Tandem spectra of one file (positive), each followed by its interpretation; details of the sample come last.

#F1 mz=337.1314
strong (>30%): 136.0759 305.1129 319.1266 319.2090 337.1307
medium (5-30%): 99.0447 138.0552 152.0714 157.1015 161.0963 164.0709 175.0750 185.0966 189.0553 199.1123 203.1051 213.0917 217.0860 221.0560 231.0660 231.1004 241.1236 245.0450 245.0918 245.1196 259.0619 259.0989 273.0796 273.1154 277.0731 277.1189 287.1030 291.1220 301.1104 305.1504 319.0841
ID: Losses from the precursor: 2 H2O to 301.1104, CH2O2 + H2O to 273.1154. Small ions: 157.1015 C12H13+, 152.0714 C8H10NO2+, 99.0447 C5H7O2+. No formula scored well. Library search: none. Retention 187 s.

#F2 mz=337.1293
strong (>30%): 319.1235 337.1302 [precursor]
medium (5-30%): 99.0448 [C5H7O2+] 123.0442 [C7H7O2+] 134.0969 136.0755 152.0706 173.0973 [C12H13O+] 175.0757 [C11H11O2+] 185.0969 [C13H13O+] 189.0913 [C12H13O2+] 199.1121 [C14H15O+] 201.0917 [C13H13O2+] 203.0712 [C12H11O3+] 213.0915 [C14H13O2+] 217.0863 [C13H13O3+] 221.0582 227.1080 [C15H15O2+] 231.0662 [C13H11O4+] 231.1011 245.1176 [C15H17O3+ loss of C2H4O4] 255.1025 [C16H15O3+ loss of CH6O4] 259.0618 [C14H11O5+ loss of C3H10O2] 259.0986 [C15H15O4+ loss of C2H6O3] 273.0784 273.1150 277.0712 [C14H13O6+ loss of C3H8O] 277.1108 287.1012 291.1274 301.1096 [C17H17O5+ loss of 2 H2O] 301.1461 305.0677 305.1135 305.1498 319.0826
ID: Ion formula probably C17H21O7+. Retention 186 s.

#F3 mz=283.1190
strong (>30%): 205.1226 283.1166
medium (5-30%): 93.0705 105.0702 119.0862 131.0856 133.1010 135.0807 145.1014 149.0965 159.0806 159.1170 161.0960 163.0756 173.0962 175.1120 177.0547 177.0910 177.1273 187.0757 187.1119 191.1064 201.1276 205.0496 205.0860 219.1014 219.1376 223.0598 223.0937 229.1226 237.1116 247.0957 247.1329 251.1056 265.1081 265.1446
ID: Reads as calcium adduct ion (CaC11H24O4Na+). Retention 187 s.

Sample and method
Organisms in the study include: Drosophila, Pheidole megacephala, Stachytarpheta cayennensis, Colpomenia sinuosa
Mass spectrometer: Q Exactive
Preparation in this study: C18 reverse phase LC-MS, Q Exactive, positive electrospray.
Sample metadata: latitude and longitude as deposited: 21.62 N, 158.02 W; extract: methanol (100%); material: seawater dissolved organic matter; method: C18 reverse phase, positive mode, Q Exactive
Study: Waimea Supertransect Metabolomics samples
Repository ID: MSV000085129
